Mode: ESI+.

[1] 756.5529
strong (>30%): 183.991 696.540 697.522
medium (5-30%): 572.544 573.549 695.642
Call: Tentative composition C42H79NO8P+. A better scan would help confirm this. Retention time: 54.5 min.

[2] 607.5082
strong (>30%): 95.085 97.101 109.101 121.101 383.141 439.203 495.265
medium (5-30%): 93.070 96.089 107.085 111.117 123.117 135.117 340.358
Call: Fragments with one fitting formula: 135.117 C10H15+, 123.117 C9H15+, 121.101 C9H13+, 111.117 C8H15+, 109.101 C8H13+, 107.085 C8H11+, 97.101 C7H13+, 95.085 C7H11+, 93.070 C7H9+. Retention time: 55.7 min.

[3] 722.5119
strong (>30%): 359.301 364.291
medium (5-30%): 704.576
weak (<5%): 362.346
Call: The ion is C41H73NO7P+. A better scan would help confirm this. Retention time: 54.2 min.

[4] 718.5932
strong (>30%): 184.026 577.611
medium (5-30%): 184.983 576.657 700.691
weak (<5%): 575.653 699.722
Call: Tentative composition C40H82N2O6P+. What was isolated is the M+1 isotope of that ion. Retention time: 54.7 min.

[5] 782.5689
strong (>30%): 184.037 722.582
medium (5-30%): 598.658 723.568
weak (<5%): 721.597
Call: Probably PC 36:4, C44H80NO8P, as [M+H]+. Confidence 0.82. Retention time: 55.3 min.
Peaks:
  184.037 C4H11NO5P+
  723.568 C43H80O6P+

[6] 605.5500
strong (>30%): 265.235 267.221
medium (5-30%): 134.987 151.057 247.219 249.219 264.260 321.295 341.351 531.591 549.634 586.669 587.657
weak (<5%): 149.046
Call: The ion is C39H73O4+. A better scan would help confirm this. Retention time: 55.1 min.

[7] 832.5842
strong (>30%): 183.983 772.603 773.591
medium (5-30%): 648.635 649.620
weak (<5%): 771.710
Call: Tentative composition C48H83NO8P+. A better scan would help confirm this. Retention time: 55.1 min.

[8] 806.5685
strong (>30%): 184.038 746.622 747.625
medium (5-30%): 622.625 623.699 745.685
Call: Tentative composition C46H81NO8P+. A better scan would help confirm this. Much of the strong signal is not assigned to this ion. Retention time: 54.7 min.

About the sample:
Sample origin: Homo sapiens
MS platform: LTQ Orbitrap Velos
Time: 48 h
Material: primary lung fibroblasts
Treatment: mock infection (no virus)
Method: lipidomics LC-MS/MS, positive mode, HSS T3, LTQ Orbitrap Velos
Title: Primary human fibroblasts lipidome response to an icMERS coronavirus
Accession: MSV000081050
